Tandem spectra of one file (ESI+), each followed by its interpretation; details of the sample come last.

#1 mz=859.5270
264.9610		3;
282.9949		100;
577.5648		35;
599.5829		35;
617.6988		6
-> Tentative composition C43H81NaO13P+. This scan alone may not settle the call. Observed at 2927 s.

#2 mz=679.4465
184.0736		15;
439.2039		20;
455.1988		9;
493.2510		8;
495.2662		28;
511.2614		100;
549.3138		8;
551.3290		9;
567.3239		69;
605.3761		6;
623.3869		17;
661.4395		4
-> Tentative composition C42H64O5P+. Estimated probability 0.53. Observed at 2939 s.
Peak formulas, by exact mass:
  m/z 439.2039 C26H32O4P+
  m/z 455.1988 C26H32O5P+
  m/z 493.2510 C30H38O4P+ (C12H26O lost)
  m/z 495.2662 C30H40O4P+ (C12H24O lost)
  m/z 511.2614 C30H40O5P+ (C12H24 lost)
  m/z 549.3138 C34H46O4P+ (C8H18O lost)
  m/z 551.3290 C34H48O4P+ (C8H16O lost)
  m/z 567.3239 C34H48O5P+ (C8H16 lost)
  m/z 605.3761 C38H54O4P+ (C4H10O lost)
  m/z 623.3869 C38H56O5P+ (C4H8 lost)
  m/z 661.4395 C42H62O4P+ (H2O lost)
Candidates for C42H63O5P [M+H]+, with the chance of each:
  CC(C)(C)c1ccc(OP(=O)(Oc2ccc(C(C)(C)C)cc2C(C)(C)C)Oc2ccc(C(C)(C)CO)cc2C(C)(C)C)c(C(C)(C)C)c1 (in silico) (0.14)
  none of these (0.86)

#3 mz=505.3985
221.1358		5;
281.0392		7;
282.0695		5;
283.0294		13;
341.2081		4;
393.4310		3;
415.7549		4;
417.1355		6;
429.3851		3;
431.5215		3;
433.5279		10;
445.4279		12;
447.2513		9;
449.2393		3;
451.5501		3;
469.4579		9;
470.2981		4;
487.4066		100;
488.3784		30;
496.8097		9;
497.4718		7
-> Likely siloxane background ion. This scan alone may not settle the call. Estimated probability 0.93. Observed at 2950 s.

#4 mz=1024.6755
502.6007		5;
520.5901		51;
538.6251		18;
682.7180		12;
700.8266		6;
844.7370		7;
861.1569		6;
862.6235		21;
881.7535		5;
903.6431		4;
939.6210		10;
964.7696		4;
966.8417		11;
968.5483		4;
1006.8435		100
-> Tentative composition C52H98NO18+. This scan alone may not settle the call. Much of the strong signal is not assigned to this ion. Observed at 2954 s.

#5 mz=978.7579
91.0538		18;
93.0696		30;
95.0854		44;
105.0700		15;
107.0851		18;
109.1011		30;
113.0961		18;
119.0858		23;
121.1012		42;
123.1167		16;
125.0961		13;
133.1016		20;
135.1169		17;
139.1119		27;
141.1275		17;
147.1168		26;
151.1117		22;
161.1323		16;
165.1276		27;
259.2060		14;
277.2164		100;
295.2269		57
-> Likely formula C57H100O11 ([M+NH4]+, ion C57H104NO11+). Likely class: Glycerolipids. Estimated probability 0.75. Observed at 2956 s.
Peak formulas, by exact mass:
  m/z 91.0538 C7H7+
  m/z 93.0696 C7H9+
  m/z 95.0854 C7H11+
  m/z 105.0700 C8H9+
  m/z 107.0851 C8H11+
  m/z 109.1011 C8H13+
  m/z 113.0961 C7H13O+
  m/z 119.0858 C9H11+
  m/z 121.1012 C9H13+
  m/z 123.1167 C9H15+
  m/z 125.0961 C8H13O+
  m/z 133.1016 C10H13+
  m/z 135.1169 C10H15+
  m/z 139.1119 C9H15O+
  m/z 141.1275 C9H17O+
  m/z 147.1168 C11H15+
  m/z 151.1117 C10H15O+
  m/z 161.1323 C12H17+
  m/z 165.1276 C11H17O+
  m/z 259.2060 C18H27O+
  m/z 277.2164 C18H29O2+
  m/z 295.2269 C18H31O3+

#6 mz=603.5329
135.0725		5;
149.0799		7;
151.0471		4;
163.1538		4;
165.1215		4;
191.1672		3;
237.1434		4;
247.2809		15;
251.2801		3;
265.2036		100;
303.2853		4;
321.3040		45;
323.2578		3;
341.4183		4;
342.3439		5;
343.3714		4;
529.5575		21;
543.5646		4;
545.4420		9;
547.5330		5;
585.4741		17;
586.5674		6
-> The ion is C39H71O4+. This scan alone may not settle the call. Observed at 2959 s.

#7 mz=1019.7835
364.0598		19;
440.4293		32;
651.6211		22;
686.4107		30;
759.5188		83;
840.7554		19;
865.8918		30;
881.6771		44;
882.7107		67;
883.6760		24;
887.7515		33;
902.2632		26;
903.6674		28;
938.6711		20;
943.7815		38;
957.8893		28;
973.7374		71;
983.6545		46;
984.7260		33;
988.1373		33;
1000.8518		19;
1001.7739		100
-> Tentative composition C59H107N2O11+. Another ion of the same compound would help confirm this. Observed at 2961 s.

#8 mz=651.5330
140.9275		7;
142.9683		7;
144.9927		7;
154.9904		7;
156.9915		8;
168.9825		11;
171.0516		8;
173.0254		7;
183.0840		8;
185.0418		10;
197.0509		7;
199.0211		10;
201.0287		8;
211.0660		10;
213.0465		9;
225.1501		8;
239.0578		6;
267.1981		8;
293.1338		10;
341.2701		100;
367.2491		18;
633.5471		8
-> Likely formula C43H72O5 ([M+H-H2O]+, ion C43H71O4+). This scan alone may not settle the call. Estimated probability 0.88. Observed at 2966 s.
Peak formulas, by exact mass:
  m/z 341.2701 C20H37O4+

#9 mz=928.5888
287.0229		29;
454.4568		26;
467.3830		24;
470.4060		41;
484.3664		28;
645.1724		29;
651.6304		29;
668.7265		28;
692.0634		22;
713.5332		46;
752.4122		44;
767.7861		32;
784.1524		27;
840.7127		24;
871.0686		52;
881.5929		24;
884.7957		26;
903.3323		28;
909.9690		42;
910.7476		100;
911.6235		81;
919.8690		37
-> Tentative composition C49H87NO13P+. Much of the strong signal is not assigned to this ion. Observed at 2968 s.

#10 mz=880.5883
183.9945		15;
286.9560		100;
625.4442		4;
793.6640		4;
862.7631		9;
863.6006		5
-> Tentative composition C45H87NO13P+. Another ion of the same compound would help confirm this. Observed at 2969 s.

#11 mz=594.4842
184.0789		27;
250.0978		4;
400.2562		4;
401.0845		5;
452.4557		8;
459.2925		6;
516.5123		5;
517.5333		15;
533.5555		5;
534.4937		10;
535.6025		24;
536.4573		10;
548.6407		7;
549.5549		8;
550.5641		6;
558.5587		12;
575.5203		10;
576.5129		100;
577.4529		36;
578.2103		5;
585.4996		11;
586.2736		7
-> The ion is C32H69NO6P+. This scan alone may not settle the call. Observed at 2972 s.

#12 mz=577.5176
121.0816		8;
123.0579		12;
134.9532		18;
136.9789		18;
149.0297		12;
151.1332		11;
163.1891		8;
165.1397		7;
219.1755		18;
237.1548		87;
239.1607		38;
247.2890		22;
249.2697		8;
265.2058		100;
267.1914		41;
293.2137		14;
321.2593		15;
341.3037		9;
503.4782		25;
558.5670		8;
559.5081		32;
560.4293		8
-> Tentative composition C37H69O4+. Observed at 2973 s.

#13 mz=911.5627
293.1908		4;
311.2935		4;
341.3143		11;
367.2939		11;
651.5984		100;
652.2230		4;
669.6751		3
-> Likely formula C49H83O13P ([M+H]+, ion C49H84O13P+). This scan alone may not settle the call. Estimated probability 0.87. Observed at 2975 s.

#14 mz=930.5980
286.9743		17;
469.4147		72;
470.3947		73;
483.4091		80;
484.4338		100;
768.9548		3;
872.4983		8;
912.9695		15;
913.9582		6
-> Tentative composition C49H87NO13P+. The selected precursor is its M+2 isotope peak. Observed at 2979 s.

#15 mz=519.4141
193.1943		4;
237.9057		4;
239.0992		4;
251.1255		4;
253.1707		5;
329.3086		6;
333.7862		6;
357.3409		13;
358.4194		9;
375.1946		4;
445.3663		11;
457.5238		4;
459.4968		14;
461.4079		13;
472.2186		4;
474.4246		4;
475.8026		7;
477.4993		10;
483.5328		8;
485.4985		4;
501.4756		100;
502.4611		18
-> Tentative composition C31H55N2O4+. This scan alone may not settle the call. Observed at 2982 s.

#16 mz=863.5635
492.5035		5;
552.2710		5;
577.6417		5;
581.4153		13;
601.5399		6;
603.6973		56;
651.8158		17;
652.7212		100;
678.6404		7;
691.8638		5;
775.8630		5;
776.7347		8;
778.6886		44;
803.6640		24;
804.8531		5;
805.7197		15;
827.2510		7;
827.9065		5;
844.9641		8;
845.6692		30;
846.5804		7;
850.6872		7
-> Tentative composition C45H84O13P+. Another ion of the same compound would help confirm this. Much of the strong signal is not assigned to this ion. Observed at 2987 s.

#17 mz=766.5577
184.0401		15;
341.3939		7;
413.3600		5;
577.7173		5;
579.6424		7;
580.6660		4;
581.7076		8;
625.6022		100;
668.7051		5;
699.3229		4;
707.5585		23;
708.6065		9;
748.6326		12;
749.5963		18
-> Tentative composition C40H81NO10P+. Estimated probability 0.58. Observed at 2990 s.
Peak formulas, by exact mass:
  m/z 184.0401 C11H6NO2+
  m/z 707.5585 C39H80O8P+ (CHNO2 lost)

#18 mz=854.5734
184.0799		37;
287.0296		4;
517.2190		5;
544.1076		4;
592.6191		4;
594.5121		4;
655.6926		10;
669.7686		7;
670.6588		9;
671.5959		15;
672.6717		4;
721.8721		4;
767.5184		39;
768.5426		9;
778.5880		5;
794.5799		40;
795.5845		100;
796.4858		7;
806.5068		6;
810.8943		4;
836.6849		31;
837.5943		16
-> Tentative composition C43H85NO13P+. Another ion of the same compound would help confirm this. Observed at 2992 s.

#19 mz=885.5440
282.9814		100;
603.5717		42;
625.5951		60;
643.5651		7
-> The ion is C45H83NaO13P+. This scan alone may not settle the call. Estimated probability 0.96. Observed at 2993 s.
Peak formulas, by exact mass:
  m/z 625.5951 C43H77O2+

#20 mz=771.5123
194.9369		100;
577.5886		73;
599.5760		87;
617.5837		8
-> Tentative composition C40H77NaO10P+. Another ion of the same compound would help confirm this. Observed at 2995 s.

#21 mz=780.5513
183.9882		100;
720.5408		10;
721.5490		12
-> Tentative composition C44H79NO8P+. Observed at 3000 s.

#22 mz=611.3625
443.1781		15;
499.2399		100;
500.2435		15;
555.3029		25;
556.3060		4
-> Tentative composition C40H52O3P+. Likely class: Benzene and substituted derivatives. Estimated probability 0.66. Observed at 3000 s.
Peak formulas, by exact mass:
  m/z 443.1781 C28H28O3P+ (C12H24 lost)
  m/z 499.2399 C32H36O3P+ (C8H16 lost)
  m/z 555.3029 C36H44O3P+ (C4H8 lost)
Candidates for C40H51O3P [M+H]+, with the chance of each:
  CC(C)(C)c1ccc(OP(Oc2ccc(-c3ccccc3)cc2)Oc2ccc(C(C)(C)C)cc2C(C)(C)C)c(C(C)(C)C)c1 (in silico) (0.10)
  none of these (0.90)

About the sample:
Species: Homo sapiens
MS platform: LTQ Orbitrap Velos
This injection: treatment: MERS-CoV delta16 mutant infection; material: Calu-3 2B4 cells; time: 12 hours; method: lipidomics, positive mode
Data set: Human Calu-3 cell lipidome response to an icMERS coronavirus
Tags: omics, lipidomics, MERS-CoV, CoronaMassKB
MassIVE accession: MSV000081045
